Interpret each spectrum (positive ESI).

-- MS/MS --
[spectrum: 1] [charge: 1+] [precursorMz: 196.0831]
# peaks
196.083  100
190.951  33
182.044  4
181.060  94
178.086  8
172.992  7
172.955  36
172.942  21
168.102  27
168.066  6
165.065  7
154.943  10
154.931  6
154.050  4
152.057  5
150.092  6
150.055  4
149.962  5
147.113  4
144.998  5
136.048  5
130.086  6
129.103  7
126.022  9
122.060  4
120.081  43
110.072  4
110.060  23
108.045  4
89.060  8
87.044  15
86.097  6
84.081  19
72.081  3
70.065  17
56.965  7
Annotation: Best ion formula, uncertain: C7H10N5O2+. The call may need more than this one scan. RT 0.5 min.

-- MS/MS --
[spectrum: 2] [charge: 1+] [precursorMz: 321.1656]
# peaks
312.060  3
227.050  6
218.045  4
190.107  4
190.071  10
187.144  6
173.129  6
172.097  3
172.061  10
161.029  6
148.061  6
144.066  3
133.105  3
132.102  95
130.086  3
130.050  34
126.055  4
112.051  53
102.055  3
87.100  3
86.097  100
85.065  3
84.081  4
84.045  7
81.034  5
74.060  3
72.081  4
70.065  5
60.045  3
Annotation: Best ion formula, uncertain: C13H25N2O7+. This ion alone may not settle the call. RT 0.4 min.

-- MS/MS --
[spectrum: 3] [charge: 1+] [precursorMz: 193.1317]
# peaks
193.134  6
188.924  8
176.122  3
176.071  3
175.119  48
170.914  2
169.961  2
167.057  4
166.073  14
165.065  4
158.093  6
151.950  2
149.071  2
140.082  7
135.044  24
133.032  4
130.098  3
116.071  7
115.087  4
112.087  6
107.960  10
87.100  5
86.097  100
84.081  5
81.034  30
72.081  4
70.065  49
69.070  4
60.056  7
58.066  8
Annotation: Low-mass fragments fit 86.097 C5H12N+, 70.065 C4H8N+, 58.066 C3H8N+. Commonly read as 86.097 (leucine or isoleucine immonium), 70.065 (proline immonium), though other structures fit. RT 0.4 min.

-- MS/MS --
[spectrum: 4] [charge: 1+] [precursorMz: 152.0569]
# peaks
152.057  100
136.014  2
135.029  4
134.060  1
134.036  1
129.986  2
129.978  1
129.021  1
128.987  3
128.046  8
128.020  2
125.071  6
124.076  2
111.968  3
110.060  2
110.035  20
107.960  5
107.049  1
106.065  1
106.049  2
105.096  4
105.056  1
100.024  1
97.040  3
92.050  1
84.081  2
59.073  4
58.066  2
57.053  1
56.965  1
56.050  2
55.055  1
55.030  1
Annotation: Losses from the precursor: NH3 to 135.029. Assigned ions: 135.029 C5H3N4O+, 110.035 C4H4N3O+, 97.040 C4H5N2O+, 56.050 C3H6N+. The ion is C5H6N5O+. RT 0.4 min.

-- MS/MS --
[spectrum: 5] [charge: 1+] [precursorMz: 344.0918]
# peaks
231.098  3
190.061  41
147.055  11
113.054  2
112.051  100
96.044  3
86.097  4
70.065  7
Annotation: Low-mass fragments fit 70.065 C4H8N+. Ranked ion formulas (unconfirmed): C13H18N3O6S+ (94% of fragment height). RT 0.5 min.

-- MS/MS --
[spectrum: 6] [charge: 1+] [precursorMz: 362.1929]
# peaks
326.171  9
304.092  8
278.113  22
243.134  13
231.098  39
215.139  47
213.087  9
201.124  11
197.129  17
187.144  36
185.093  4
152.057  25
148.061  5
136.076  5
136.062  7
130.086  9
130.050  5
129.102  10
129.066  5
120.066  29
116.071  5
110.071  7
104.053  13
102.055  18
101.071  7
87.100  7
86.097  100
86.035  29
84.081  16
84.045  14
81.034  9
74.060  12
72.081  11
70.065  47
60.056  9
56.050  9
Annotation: Assigned ions: 231.098 C9H15N2O5+, 215.139 C10H19N2O3+, 187.144 C9H19N2O2+, 120.066 C4H10NO3+, 86.097 C5H12N+, 70.065 C4H8N+. Tentatively Ile-Glu-Thr, CCC(C)C(N)C(=O)NC(CCC(=O)O)C(=O)NC(C(=O)O)C(C)O or a related isomer (C15H27N3O7, [M+H]+). Class: Polypeptides. RT 0.5 min.
Candidates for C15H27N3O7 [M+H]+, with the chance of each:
0.42 Ile-Glu-Thr, CCC(C)C(N)C(=O)NC(CCC(=O)O)C(=O)NC(C(=O)O)C(C)O
0.07 Leu-Glu-Thr, CC(C)CC(N)C(=O)NC(CCC(=O)O)C(=O)NC(C(=O)O)C(C)O
0.51 none of these

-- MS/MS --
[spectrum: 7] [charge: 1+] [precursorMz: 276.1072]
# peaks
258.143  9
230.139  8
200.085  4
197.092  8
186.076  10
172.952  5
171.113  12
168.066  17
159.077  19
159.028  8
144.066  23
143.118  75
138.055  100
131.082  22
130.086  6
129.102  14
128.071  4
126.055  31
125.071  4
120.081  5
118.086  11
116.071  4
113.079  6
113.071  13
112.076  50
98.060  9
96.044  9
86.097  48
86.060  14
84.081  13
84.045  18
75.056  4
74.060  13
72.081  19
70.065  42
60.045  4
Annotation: Losses from the precursor: C5H8O4 to 144.066. [M+H-H2O]+ of C11H19NO8; best candidate, uncertain: N-Acetylmuramic Acid, CC(=O)NC1C(O)OC(CO)C(O)C1OC(C)C(=O)O. RT 0.4 min.
Candidates, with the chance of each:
0.65 N-Acetylmuramic Acid, CC(=O)NC1C(O)OC(CO)C(O)C1OC(C)C(=O)O as [M+H-H2O]+
0.18 CC(O)=NC1C2OCC(O2)C(O)C1OC(C)C(=O)O as [M+H]+
0.17 none of these

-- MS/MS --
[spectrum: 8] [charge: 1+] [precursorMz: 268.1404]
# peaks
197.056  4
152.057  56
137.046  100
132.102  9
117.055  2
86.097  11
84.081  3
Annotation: Ion C11H18N5O3+, likely [M+H]+ of C11H17N5O3; structure open. Class: Carboxylic acids and derivatives. This scan alone may not settle the call. RT 0.4 min.

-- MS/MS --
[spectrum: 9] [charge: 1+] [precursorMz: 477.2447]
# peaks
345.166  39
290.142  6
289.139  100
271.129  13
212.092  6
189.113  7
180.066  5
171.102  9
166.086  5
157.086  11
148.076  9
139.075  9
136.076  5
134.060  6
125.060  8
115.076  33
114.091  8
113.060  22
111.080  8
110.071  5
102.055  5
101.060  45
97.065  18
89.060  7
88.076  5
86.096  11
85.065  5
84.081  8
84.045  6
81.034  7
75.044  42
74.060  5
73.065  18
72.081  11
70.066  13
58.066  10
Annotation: Low-mass fragments fit 101.060 C5H9O2+, 97.065 C6H9O+, 86.096 C5H12N+, 75.044 C3H7O2+, 73.065 C4H9O+, 72.081 C4H10N+, 70.066 C4H8N+, 58.066 C3H8N+. Ranked ion formulas (unconfirmed): C21H37N2O10+ (100% of fragment height). RT 0.4 min.

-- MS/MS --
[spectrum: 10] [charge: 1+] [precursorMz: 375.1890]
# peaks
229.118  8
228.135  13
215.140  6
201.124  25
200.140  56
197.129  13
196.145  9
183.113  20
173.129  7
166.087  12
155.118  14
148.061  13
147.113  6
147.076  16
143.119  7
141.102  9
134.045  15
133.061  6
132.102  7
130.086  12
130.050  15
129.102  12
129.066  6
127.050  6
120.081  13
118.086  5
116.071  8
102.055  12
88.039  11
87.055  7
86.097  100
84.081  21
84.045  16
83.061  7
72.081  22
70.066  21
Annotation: Fragment formulas: 200.140 C9H18N3O2+, 86.097 C5H12N+. Tentatively Leu-Asp-Gln, CC(C)CC(N)C(=O)NC(CC(=O)O)C(=O)NC(CCC(N)=O)C(=O)O or a related isomer (C15H26N4O7, [M+H]+). RT 0.5 min.

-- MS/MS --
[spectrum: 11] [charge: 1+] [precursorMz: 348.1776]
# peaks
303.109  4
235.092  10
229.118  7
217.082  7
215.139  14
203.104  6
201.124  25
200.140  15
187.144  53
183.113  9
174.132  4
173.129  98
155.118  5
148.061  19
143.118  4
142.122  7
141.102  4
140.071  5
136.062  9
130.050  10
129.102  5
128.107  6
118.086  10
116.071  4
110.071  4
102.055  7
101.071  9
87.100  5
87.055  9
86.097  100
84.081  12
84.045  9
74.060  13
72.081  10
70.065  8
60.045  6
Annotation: Fragments: 173.129 C8H17N2O2+, 86.097 C5H12N+. Ion C14H26N3O7+, likely [M+H]+ of C14H25N3O7; structure open. Class: Polypeptides. RT 0.5 min.
Candidates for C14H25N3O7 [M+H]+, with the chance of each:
0.17 Leu-Ser-Glu, CC(C)CC(N)C(=O)NC(CO)C(=O)NC(CCC(=O)O)C(=O)O
0.83 none of these

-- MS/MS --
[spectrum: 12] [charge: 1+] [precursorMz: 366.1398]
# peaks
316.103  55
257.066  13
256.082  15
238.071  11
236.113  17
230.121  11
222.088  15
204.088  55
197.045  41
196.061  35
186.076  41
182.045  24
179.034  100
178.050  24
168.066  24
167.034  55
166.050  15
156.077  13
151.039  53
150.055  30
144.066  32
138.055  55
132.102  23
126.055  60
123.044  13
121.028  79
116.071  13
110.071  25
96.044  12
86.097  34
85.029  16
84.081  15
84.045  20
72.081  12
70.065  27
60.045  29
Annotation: Losses from the precursor: C6H10O5 to 204.088, C6H12O6 to 186.076. Main product ions: 179.034 C9H7O4+, 126.055 C6H8NO2+, 121.028 C7H5O2+. Tentatively N-acetyl-9-O-acetyl-2-O-methyl-alpha-neuraminic acid, COC1(C(=O)O)CC(O)C(NC(C)=O)C(C(O)C(O)COC(C)=O)O1 or a related isomer (C14H23NO10, [M+H]+). Class: Organooxygen compounds. RT 0.4 min.
Candidates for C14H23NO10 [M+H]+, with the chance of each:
0.35 N-acetyl-9-O-acetyl-2-O-methyl-alpha-neuraminic acid, COC1(C(=O)O)CC(O)C(NC(C)=O)C(C(O)C(O)COC(C)=O)O1
0.07 COC(COC(C)=O)C(O)C1OC(O)(C(=O)O)CC(O)C1NC(C)=O
0.05 COC1(C(=O)O)CC(OC(C)=O)C(NC(C)=O)C(C(O)C(O)CO)O1
0.03 COC(CO)C(O)C1OC(O)(C(=O)O)CC(OC(C)=O)C1NC(C)=O
0.50 none of these

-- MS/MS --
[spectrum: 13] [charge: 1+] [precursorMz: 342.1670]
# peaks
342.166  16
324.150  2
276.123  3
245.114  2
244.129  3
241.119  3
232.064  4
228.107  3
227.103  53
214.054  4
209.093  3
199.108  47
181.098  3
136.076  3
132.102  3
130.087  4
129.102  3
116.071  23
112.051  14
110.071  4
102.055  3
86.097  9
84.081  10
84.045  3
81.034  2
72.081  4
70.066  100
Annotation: [M+H]+ of C15H23N3O6; probably Pro-Glu-Pro, O=C(O)CCC(NC(=O)C1CCCN1)C(=O)N1CCCC1C(=O)O or a near isomer. Class: Polypeptides. RT 0.4 min.
Candidates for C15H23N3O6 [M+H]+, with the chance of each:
0.72 Pro-Glu-Pro, O=C(O)CCC(NC(=O)C1CCCN1)C(=O)N1CCCC1C(=O)O
0.28 none of these

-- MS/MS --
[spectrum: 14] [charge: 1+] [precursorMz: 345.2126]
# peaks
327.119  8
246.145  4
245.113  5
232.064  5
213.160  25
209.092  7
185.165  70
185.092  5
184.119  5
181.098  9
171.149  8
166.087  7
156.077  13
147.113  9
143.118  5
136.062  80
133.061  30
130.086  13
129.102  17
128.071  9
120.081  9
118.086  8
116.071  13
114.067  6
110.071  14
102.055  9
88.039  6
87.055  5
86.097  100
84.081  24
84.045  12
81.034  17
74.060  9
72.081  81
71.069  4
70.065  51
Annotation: Ion C15H29N4O5+, likely [M+H]+ of C15H28N4O5; structure open. Class: Polypeptides. This scan alone may not settle the call. RT 0.5 min.
Candidates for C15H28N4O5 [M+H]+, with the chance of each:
0.17 Val-Leu-Asn, CC(C)CC(NC(=O)C(N)C(C)C)C(=O)NC(CC(N)=O)C(=O)O
0.07 Val-Ile-Asn, CCC(C)C(NC(=O)C(N)C(C)C)C(=O)NC(CC(N)=O)C(=O)O
0.76 none of these

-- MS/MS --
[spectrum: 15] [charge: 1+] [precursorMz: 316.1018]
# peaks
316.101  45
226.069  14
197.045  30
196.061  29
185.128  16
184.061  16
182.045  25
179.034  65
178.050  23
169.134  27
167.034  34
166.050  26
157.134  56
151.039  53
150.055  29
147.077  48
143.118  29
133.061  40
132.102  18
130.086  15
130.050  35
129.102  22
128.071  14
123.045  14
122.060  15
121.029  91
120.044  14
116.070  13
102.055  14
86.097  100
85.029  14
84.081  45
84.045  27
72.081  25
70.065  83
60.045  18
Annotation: Fragments: 121.029 C7H5O2+, 86.097 C5H12N+. Best ion formula, uncertain: C13H18NO8+. RT 0.4 min.

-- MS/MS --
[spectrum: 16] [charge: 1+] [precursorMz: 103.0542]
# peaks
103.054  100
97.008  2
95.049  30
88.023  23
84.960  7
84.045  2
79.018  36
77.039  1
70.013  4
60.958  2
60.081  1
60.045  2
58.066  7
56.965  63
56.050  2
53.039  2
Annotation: Best ion formula, uncertain: C8H7+. May be an in-source fragment. Much of the strong signal is not assigned to this ion. RT 0.5 min.
